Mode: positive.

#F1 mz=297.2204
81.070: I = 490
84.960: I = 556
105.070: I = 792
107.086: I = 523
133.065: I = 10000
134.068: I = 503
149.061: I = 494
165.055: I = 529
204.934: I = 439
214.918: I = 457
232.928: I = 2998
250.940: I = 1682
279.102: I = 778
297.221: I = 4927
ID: Tentative composition C21H29O+. This scan alone may not settle the call. Confidence 0.89. tR 215 s.
Structure candidates, most likely first: 11% CC(=O)C1CCC2C3=CC=C4C=CCCC4(C)C3CCC12C as [M+H]+; 9% CC(=O)C1=CCC2C3CC=C4C=CCCC4(C)C3CCC12C as [M+H]+; 8% 16-Dehydropregnenolone, CC(=O)C1=CCC2C3CC=C4CC(O)CCC4(C)C3CCC12C as [M+H-H2O]+; 3% CC=C1C(=O)CC2C3CC=C4CC(O)CCC4(C)C3CCC12C as [M+H-H2O]+; 69% something else
Peak assignments: 81.070 C6H9+; 105.070 C8H9+; 107.086 C8H11+; 133.065 C9H9O+; 297.221 C21H29O+ precursor

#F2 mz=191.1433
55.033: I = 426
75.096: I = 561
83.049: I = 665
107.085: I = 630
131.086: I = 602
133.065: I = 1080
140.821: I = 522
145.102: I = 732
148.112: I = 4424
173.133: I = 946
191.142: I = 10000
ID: Tentative composition C13H19O+. tR 214 s.

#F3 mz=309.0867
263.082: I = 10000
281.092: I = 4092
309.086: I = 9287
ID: Likely Flazin, O=C(O)c1cc2c([nH]c3ccccc32)c(-c2ccc(CO)o2)n1 (C17H12N2O4, [M+H]+). Confidence 0.75. tR 229 s.
Structure candidates for C17H12N2O4 [M+H]+, most likely first: 75% Flazin, O=C(O)c1cc2c([nH]c3ccccc32)c(-c2ccc(CO)o2)n1; 25% something else
Peak assignments: 263.082 C16H11N2O2+ loss of CH2O2; 281.092 C16H13N2O3+ loss of CO; 309.086 C17H13N2O4+ precursor

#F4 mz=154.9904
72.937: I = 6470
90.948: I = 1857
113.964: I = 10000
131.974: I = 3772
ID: Likely inorganic or metal-containing ion. Confidence 0.80. tR 199 s.

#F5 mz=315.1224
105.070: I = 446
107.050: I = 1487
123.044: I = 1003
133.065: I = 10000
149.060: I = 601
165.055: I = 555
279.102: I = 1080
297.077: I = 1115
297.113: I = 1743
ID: Tentatively 6-Hydroxyenterolactone, O=C1OCC(Cc2cccc(O)c2)C1Cc1cc(O)ccc1O or a related isomer (C18H18O5, [M+H]+). Likely class: Furanoid lignans. Confidence 0.52. tR 216 s.
Structure candidates for C18H18O5 [M+H]+, most likely first: 26% 5-Hydroxyenterolactone, O=C1OCC(Cc2cccc(O)c2)C1Cc1cc(O)cc(O)c1; 10% 4'-Hydroxyenterolactone, O=C1OCC(Cc2ccc(O)c(O)c2)C1Cc1cccc(O)c1; 8% 4-Hydroxyenterolactone, O=C1OCC(Cc2cccc(O)c2)C1Cc1ccc(O)c(O)c1; 4% 6'-Hydroxyenterolactone, O=C1OCC(Cc2cc(O)ccc2O)C1Cc1cccc(O)c1; 4% 6-Hydroxyenterolactone, O=C1OCC(Cc2cccc(O)c2)C1Cc1cc(O)ccc1O; 48% something else
Peak assignments: 105.070 C8H9+; 107.050 C7H7O+; 123.044 C7H7O2+; 133.065 C9H9O+; 149.060 C9H9O2+; 165.055 C9H9O3+; 279.102 C18H15O3+ loss of 2 H2O; 297.113 C18H17O4+ loss of H2O

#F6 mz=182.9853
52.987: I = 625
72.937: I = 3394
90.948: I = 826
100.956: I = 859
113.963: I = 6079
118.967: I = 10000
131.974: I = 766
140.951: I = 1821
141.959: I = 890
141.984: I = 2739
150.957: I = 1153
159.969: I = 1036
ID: Likely inorganic or metal-containing ion. Confidence 0.80. tR 215 s.

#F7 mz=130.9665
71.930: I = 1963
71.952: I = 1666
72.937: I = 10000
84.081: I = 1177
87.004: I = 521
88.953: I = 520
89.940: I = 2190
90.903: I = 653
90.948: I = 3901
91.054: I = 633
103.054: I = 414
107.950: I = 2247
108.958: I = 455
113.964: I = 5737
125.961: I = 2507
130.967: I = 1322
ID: Likely inorganic or metal-containing ion. Confidence 0.80. tR 200 s.

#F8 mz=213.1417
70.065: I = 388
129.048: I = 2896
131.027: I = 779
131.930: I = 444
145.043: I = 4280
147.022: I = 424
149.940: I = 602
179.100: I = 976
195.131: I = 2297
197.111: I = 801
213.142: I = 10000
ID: Likely inorganic or metal-containing ion. This scan alone may not settle the call. Confidence 0.78. tR 216 s.

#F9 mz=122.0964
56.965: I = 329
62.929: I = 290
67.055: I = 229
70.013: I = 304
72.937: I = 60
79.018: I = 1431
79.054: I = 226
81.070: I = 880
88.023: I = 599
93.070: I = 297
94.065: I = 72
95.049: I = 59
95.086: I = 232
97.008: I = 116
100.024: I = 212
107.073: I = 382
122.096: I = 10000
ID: Composition C8H12N+; not identified further. tR 227 s.

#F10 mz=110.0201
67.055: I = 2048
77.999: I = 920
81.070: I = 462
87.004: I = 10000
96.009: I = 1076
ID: Reads as magnesium adduct ion (MgC2H4N3O+). This scan alone may not settle the call. Confidence 0.90. tR 222 s.

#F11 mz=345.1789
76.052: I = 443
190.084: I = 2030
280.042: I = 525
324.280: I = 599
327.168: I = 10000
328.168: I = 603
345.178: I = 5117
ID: Tentative composition C17H26N2NaO4+. This ion alone may not settle the call. Confidence 0.58. tR 205 s.
Peak assignments: 190.084 C9H13NNaO2+; 327.168 C17H24N2NaO3+ loss of H2O; 345.178 C17H26N2NaO4+ precursor

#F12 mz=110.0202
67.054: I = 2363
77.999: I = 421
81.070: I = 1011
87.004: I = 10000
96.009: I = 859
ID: Reads as magnesium adduct ion (MgC2H4N3O+). This scan alone may not settle the call. Confidence 0.90. tR 199 s.

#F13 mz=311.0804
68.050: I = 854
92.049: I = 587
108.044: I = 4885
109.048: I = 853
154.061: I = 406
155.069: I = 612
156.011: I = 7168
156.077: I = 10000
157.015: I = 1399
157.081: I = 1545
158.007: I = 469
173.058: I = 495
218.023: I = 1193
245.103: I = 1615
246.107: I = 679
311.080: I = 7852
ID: Likely Sulfadimethoxine, COc1cc(NS(=O)(=O)c2ccc(N)cc2)nc(OC)n1 (C12H14N4O4S, [M+H]+). Likely class: Benzene and substituted derivatives. Confidence 0.79. tR 218 s.
Structure candidates for C12H14N4O4S [M+H]+, most likely first: 79% Sulfadimethoxine, COc1cc(NS(=O)(=O)c2ccc(N)cc2)nc(OC)n1; 9% sulphamoprine, COc1cc(OC)nc(NS(=O)(=O)c2ccc(N)cc2)n1; 5% Sulfadoxine, COc1ncnc(NS(=O)(=O)c2ccc(N)cc2)c1OC; 7% something else
Peak assignments: 68.050 C4H6N+; 92.049 C6H6N+ (piece *c1ccc(N)cc1); 108.044 C6H6NO+; 154.061 C6H8N3O2+ (piece *Nc1cc(OC)nc(OC)n1); 156.011 C6H6NO2S+ (piece *S(=O)(=O)c1ccc(N)cc1); 156.077 C6H10N3O2+ (piece *Nc1cc(OC)nc(OC)n1); 218.023 C6H8N3O4S+ (piece *S(=O)(=O)Nc1cc(OC)nc(OC)n1); 245.103 C12H13N4O2+ loss of H2O2S; 311.080 C12H15N4O4S+ precursor

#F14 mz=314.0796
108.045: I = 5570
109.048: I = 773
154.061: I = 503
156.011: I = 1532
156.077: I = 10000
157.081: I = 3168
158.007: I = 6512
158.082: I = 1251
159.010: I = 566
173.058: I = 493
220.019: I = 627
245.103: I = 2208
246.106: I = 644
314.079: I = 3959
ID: Low-mass fragments fit 156.077 C6H10N3O2+, 154.061 C6H8N3O2+, 108.045 C6H6NO+. tR 219 s.

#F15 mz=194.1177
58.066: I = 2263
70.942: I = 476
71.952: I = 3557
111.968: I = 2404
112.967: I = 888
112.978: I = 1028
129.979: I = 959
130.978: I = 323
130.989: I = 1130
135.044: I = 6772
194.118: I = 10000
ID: Ion C11H16NO2+, likely [M]+ of C11H16NO2; structure open. tR 206 s.

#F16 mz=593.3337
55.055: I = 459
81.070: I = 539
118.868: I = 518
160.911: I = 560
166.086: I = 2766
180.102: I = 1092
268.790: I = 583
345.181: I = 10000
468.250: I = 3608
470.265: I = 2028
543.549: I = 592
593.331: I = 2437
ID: Tentatively Urobilinogen, CCC1=C(C)C(Cc2[nH]c(Cc3[nH]c(CC4NC(=O)C(C)=C4CC)c(C)c3CCC(=O)O)c(CCC(=O)O)c2C)NC1=O (C33H44N4O6, [M+H]+). Confidence 0.51. tR 229 s.
Structure candidates for C33H44N4O6 [M+H]+, most likely first: 51% Urobilinogen, CCC1=C(C)C(Cc2[nH]c(Cc3[nH]c(CC4NC(=O)C(C)=C4CC)c(C)c3CCC(=O)O)c(CCC(=O)O)c2C)NC1=O; 49% something else
Peak assignments: 55.055 C4H7+; 81.070 C6H9+; 166.086 C9H12NO2+; 180.102 C10H14NO2+; 345.181 C19H25N2O4+; 468.250 C26H34N3O5+; 470.265 C26H36N3O5+; 593.331 C33H45N4O6+ precursor

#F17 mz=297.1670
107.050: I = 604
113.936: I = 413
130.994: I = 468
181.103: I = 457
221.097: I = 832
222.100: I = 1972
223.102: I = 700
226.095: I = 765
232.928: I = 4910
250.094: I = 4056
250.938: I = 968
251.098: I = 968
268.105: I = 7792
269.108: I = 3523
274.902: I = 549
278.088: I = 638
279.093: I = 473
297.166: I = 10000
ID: Likely inorganic or metal-containing ion. This scan alone may not settle the call. Confidence 0.78. tR 204 s.

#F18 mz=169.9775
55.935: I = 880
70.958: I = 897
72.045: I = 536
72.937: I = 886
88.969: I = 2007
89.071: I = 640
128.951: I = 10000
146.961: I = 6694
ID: Likely inorganic or metal-containing ion. Confidence 0.80. tR 206 s.

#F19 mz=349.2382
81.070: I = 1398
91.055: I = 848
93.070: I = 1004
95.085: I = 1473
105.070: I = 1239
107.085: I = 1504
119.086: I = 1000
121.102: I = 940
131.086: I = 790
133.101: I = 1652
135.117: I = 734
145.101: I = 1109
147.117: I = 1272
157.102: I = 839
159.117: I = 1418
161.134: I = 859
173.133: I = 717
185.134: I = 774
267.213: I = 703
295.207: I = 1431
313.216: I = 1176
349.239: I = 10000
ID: [M+H]+ of C21H32O4; probably Alfadolone, CC12CC(=O)C3C(CCC4CC(O)CCC43C)C1CCC2C(=O)CO or a near isomer. Confidence 0.71. tR 211 s.
Structure candidates for C21H32O4 [M+H]+, most likely first: 33% Alfadolone, CC12CC(=O)C3C(CCC4CC(O)CCC43C)C1CCC2C(=O)CO; 7% CC1(O)CCC2C(CCC3C2C(=O)CC2(C)C(C(=O)CO)CCC32)C1; 7% CC12CC(=O)C3C(CCC4CC(O)CCC43C)C1CCC2CC(=O)O; 5% CC(=O)C1CCC2C3CCC4CC(O)C(O)CC4(C)C3C(=O)CC12C; 48% something else
Peak assignments: 81.070 C6H9+; 91.055 C7H7+; 93.070 C7H9+; 95.085 C7H11+; 105.070 C8H9+; 107.085 C8H11+; 119.086 C9H11+; 121.102 C9H13+; 131.086 C10H11+; 133.101 C10H13+; 135.117 C10H15+; 145.101 C11H13+; 147.117 C11H15+; 157.102 C12H13+; 159.117 C12H15+; 173.133 C13H17+; 295.207 C21H27O+ loss of 3 H2O; 313.216 C21H29O2+ loss of 2 H2O; 349.239 C21H33O4+ precursor

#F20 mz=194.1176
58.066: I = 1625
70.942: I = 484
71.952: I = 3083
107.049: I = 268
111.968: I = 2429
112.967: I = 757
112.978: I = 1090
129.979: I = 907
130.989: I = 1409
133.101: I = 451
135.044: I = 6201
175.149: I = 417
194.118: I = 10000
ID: Ion C11H16NO2+, likely [M]+ of C11H16NO2; structure open. tR 227 s.

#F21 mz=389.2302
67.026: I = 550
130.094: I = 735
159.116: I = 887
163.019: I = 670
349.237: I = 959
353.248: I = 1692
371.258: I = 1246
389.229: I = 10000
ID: Tentative composition C21H34NaO5+. This scan alone may not settle the call. tR 228 s.

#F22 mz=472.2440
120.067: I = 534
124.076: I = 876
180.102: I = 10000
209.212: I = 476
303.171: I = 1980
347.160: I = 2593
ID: Tentative formulas, best first: C25H34N3O6+, score 0.34. Low-mass fragments fit 124.076 C7H10NO+. tR 230 s.

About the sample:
Source: Rattus
Instrument: Q Exactive
Preparation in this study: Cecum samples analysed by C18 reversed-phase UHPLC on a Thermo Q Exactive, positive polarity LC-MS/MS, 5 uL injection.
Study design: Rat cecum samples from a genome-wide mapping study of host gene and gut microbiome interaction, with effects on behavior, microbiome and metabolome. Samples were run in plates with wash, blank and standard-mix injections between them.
Material: cecum
Method: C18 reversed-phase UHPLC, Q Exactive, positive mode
Project: SEED - Rat Cecum
Tags: SEED, CMI, rat, cecum
